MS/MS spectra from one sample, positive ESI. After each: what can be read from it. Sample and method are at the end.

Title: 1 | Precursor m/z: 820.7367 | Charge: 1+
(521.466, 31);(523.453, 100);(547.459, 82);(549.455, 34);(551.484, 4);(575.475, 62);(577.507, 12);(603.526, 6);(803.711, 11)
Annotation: Mass differences fit NH3 to 803.711. Best ion formula, uncertain: C51H98NO6+. Elutes at 1633 s.

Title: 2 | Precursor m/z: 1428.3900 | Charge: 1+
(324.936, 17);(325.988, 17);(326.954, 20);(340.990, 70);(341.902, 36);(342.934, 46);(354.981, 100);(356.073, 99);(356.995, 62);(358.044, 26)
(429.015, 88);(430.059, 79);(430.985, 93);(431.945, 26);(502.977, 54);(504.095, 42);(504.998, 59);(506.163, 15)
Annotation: Reads as siloxane background ion. This scan alone may not settle the call. Estimated probability 0.93. Elutes at 1596 s.

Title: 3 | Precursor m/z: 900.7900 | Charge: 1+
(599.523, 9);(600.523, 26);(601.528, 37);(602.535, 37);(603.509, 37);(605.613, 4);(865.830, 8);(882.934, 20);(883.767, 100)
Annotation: Mass differences fit NH3 to 883.767. Ion formula C57H104NO6+; adduct and structure open. What was isolated is the M+2 isotope of that ion. Elutes at 1633 s.

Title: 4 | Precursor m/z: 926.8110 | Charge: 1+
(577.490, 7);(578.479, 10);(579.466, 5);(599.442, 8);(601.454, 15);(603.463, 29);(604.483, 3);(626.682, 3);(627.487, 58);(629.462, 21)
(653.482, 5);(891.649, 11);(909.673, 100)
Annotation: Ion formula C59H108NO6+; adduct and structure open. This scan alone may not settle the call. Some main peaks are unassigned, so the spectrum may be mixed. Elutes at 1664 s.

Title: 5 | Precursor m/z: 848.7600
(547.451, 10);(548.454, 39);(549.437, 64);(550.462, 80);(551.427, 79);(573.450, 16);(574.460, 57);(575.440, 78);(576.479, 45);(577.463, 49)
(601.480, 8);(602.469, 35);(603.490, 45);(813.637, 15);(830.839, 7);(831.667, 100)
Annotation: Best ion formula, uncertain: C53H100NO6+. What was isolated is the M+2 isotope of that ion. Elutes at 1628 s.

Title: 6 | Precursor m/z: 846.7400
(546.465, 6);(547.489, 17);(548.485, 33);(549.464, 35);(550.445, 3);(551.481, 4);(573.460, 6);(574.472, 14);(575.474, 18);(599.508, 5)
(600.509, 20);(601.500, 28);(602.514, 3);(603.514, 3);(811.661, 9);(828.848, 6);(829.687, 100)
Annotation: Best ion formula, uncertain: C53H98NO6+. What was isolated is the M+2 isotope of that ion. Elutes at 1600 s.

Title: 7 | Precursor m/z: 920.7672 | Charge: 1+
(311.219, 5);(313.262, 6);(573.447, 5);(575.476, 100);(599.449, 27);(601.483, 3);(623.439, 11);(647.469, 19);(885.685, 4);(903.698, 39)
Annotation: Best ion formula, uncertain: C59H102NO6+. Some main peaks are unassigned, so the spectrum may be mixed. Elutes at 1615 s.

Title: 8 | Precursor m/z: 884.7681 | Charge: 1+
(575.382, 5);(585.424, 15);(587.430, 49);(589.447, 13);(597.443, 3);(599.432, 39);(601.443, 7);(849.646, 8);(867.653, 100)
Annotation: Ion formula C56H102NO6+; adduct and structure open. This scan alone may not settle the call. Some main peaks are unassigned, so the spectrum may be mixed. Elutes at 1620 s.

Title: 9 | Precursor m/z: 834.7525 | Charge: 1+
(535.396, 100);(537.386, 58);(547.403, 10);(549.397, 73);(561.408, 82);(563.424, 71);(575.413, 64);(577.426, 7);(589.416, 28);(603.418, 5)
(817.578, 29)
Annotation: Best ion formula, uncertain: C52H100NO6+. Some main peaks are unassigned, so the spectrum may be mixed. Elutes at 1640 s.

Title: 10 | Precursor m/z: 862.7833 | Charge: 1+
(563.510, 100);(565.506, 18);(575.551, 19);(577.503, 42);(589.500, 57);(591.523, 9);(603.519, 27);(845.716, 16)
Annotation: Ion formula C54H104NO6+; adduct and structure open. Elutes at 1668 s.

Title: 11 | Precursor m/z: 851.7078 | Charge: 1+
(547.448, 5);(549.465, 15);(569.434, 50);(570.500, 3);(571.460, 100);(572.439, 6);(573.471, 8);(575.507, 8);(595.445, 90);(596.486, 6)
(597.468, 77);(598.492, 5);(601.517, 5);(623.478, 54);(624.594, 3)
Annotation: Best ion formula, uncertain: C53H96NaO6+. This scan alone may not settle the call. Some main peaks are unassigned, so the spectrum may be mixed. Elutes at 1629 s.

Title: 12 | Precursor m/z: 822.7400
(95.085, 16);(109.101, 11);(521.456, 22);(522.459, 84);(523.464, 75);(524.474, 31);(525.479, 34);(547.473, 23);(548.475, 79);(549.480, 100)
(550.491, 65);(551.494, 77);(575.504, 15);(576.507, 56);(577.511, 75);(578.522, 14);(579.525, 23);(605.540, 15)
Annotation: Best ion formula, uncertain: C51H98NO6+. What was isolated is the M+2 isotope of that ion. Elutes at 1626 s.

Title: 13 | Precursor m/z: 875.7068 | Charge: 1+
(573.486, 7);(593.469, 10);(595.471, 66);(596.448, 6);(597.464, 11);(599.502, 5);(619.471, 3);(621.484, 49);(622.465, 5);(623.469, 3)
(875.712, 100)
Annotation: Best ion formula, uncertain: C55H96NaO6+. Elutes at 1605 s.

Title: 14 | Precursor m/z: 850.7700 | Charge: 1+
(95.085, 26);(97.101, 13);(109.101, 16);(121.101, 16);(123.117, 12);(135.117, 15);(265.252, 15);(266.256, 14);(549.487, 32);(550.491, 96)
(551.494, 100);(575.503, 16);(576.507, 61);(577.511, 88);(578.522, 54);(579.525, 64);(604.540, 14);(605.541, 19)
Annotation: Low-mass fragments fit 135.117 C10H15+, 121.101 C9H13+, 109.101 C8H13+, 97.101 C7H13+, 95.085 C7H11+. Elutes at 1653 s.

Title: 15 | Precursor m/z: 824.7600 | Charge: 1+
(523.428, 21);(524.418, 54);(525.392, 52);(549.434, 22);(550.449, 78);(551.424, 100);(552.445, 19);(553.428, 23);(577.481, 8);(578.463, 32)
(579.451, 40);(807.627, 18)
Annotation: Best ion formula, uncertain: C51H100NO6+. What was isolated is the M+2 isotope of that ion. Elutes at 1655 s.

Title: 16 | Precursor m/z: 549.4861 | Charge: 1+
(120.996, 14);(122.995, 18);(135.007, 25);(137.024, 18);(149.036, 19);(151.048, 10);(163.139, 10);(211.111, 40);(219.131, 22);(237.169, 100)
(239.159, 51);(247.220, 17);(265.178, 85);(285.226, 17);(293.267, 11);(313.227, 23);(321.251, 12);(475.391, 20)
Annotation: Ion formula C35H65O4+; adduct and structure open. This scan alone may not settle the call. Elutes at 1656 s.

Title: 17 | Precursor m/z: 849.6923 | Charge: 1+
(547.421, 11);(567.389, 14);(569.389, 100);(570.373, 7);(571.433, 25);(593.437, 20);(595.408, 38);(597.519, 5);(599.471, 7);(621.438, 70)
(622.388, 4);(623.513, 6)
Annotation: Ion formula C53H94NaO6+; adduct and structure open. This scan alone may not settle the call. Elutes at 1603 s.

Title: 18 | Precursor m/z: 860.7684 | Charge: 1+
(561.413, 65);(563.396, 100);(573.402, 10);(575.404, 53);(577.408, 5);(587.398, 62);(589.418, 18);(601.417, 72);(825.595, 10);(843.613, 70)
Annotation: Best ion formula, uncertain: C54H102NO6+. This scan alone may not settle the call. Some main peaks are unassigned, so the spectrum may be mixed. Elutes at 1643 s.

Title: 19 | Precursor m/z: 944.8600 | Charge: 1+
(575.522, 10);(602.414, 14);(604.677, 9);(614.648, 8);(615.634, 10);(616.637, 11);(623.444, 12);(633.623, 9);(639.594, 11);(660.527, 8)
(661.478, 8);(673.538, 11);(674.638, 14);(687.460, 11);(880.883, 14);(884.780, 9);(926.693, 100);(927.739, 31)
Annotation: Best ion formula, uncertain: C60H114NO6+. Elutes at 1662 s.

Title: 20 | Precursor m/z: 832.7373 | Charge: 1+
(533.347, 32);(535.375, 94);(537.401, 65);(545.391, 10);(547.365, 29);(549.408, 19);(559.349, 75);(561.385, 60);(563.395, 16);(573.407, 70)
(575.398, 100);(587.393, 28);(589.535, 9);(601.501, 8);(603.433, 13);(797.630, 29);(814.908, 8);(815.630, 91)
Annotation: Best ion formula, uncertain: C52H98NO6+. Some main peaks are unassigned, so the spectrum may be mixed. Elutes at 1621 s.

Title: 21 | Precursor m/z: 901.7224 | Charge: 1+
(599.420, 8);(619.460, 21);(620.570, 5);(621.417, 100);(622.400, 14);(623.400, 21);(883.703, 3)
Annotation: Ion formula C57H98NaO6+; adduct and structure open. This scan alone may not settle the call. Elutes at 1608 s.

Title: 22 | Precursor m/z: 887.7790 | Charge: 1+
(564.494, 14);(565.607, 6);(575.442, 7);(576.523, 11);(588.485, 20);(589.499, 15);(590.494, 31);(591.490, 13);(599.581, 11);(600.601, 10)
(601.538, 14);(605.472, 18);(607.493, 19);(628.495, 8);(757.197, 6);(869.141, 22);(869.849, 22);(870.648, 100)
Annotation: Best ion formula, uncertain: C55H103N2O6+. Another ion of the same compound would help confirm this. Elutes at 1631 s.

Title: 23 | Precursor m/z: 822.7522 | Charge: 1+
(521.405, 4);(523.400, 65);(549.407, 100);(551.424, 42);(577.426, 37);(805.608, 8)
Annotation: Ion formula C51H100NO6+; adduct and structure open. This scan alone may not settle the call. Some main peaks are unassigned, so the spectrum may be mixed. Elutes at 1663 s.

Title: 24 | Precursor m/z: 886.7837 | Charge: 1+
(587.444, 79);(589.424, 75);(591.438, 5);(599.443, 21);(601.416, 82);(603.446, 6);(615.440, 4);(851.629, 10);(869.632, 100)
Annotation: Ion formula C56H104NO6+; adduct and structure open. This scan alone may not settle the call. Some main peaks are unassigned, so the spectrum may be mixed. Elutes at 1645 s.

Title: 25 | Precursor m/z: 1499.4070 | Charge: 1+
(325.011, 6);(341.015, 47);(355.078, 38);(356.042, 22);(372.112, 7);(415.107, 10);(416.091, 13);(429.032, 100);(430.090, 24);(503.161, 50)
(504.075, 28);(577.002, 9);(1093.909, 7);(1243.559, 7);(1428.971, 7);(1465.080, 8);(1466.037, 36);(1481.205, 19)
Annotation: Reads as siloxane background ion. This scan alone may not settle the call. Estimated probability 0.93. Elutes at 1611 s.

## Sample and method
Instrument: LTQ Velos ETD
Run type: pooled QC
Method: LC-MS/MS lipidomics, positive mode
Study: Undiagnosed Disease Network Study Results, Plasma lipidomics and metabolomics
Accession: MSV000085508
